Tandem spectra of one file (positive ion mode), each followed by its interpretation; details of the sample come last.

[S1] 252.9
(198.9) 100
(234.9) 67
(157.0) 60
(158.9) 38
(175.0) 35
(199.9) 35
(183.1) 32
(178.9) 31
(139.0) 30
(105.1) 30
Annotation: Likely inorganic or metal-containing ion. Confidence 0.65. RT 164 s.

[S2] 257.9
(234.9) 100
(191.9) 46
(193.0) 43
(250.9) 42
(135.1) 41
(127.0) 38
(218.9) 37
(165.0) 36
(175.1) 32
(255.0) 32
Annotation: Likely inorganic or metal-containing ion. Confidence 0.65. RT 140 s.

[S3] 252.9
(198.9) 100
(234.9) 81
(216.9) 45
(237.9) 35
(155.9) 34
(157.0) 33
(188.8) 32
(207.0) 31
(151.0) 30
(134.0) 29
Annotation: Likely inorganic or metal-containing ion. Confidence 0.65. RT 172 s.

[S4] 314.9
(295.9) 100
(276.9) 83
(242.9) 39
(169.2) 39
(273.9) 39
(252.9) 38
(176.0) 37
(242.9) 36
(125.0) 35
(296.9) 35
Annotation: Likely inorganic or metal-containing ion. Confidence 0.65. RT 127 s.

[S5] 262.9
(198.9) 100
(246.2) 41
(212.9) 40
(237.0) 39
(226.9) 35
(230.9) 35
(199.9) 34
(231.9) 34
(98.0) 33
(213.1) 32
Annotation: Likely inorganic or metal-containing ion. Confidence 0.65. RT 148 s.

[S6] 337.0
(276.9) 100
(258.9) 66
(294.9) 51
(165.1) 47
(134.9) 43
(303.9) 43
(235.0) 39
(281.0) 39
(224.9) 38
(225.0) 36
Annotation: Likely inorganic or metal-containing ion. Confidence 0.65. RT 827 s.

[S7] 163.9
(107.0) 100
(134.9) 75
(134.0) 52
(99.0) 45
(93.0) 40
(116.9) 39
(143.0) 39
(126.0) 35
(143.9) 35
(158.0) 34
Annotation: Likely inorganic or metal-containing ion. Confidence 0.65. RT 122 s.

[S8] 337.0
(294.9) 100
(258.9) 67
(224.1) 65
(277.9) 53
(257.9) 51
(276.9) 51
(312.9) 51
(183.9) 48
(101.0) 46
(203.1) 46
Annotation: Likely inorganic or metal-containing ion. Confidence 0.65. RT 813 s.

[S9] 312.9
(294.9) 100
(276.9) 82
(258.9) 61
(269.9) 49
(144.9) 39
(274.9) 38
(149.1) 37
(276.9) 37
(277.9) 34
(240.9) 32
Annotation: Likely inorganic or metal-containing ion. Confidence 0.65. RT 159 s.

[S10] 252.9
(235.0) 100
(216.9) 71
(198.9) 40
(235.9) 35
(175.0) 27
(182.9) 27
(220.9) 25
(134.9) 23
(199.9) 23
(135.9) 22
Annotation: Likely inorganic or metal-containing ion. Confidence 0.65. RT 132 s.

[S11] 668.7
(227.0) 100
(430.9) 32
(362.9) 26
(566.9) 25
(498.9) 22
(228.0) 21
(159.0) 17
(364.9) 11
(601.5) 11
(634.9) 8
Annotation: Likely inorganic or metal-containing ion. Confidence 0.65. RT 789 s.

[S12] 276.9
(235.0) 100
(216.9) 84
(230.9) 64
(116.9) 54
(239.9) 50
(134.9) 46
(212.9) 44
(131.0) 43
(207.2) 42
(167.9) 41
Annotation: Likely inorganic or metal-containing ion. Confidence 0.65. RT 167 s.

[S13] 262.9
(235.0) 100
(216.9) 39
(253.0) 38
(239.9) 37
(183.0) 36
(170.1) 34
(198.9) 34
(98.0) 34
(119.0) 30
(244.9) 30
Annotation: Likely inorganic or metal-containing ion. Confidence 0.65. RT 97 s.

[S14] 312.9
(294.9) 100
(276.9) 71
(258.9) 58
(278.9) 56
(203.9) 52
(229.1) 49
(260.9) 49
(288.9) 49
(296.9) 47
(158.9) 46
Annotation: Likely inorganic or metal-containing ion. Confidence 0.65. RT 118 s.

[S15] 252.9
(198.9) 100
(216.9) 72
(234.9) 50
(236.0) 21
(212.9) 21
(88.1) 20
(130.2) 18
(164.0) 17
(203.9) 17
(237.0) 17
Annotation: Likely inorganic or metal-containing ion. Confidence 0.65. RT 157 s.

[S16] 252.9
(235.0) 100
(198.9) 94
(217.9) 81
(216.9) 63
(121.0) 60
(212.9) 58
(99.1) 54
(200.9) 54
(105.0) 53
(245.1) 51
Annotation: Likely inorganic or metal-containing ion. Confidence 0.65. RT 84 s.

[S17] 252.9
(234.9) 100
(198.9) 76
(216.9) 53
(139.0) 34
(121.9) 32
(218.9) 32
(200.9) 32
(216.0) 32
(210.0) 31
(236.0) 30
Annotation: Likely inorganic or metal-containing ion. Confidence 0.65. RT 67 s.

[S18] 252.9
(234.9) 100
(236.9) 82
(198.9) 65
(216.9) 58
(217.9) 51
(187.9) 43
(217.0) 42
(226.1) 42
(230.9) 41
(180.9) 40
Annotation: Likely inorganic or metal-containing ion. Confidence 0.65. RT 162 s.

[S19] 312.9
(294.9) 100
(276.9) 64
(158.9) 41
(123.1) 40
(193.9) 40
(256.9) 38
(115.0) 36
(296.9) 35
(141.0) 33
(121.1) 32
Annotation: Likely inorganic or metal-containing ion. Confidence 0.65. RT 114 s.

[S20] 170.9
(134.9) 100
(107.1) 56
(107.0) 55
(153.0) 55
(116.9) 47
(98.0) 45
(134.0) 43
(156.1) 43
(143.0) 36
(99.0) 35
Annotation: Likely inorganic or metal-containing ion. Confidence 0.65. RT 80 s.

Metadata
Source given for the study: Bryozoans and Tunicates
MS platform: maXis
Preparation in this study: Extracted with ethyl acetate and methanol; UPLC-MS/MS on a Bruker maXis qTOF.
Study design: Benthic interaction samples (mostly bryozoans and tunicates) were collected from ARMS plates in Moorea.
Setting: ARMS plates, Moorea, Pacific Ocean
Method: UPLC-MS/MS qTOF maXis
Extract: ethyl acetate and methanol
Dataset: Moorea Interactions 2014 UPLC-MS/MS qTOF Maxis
Keywords: Test complete submission
Accession: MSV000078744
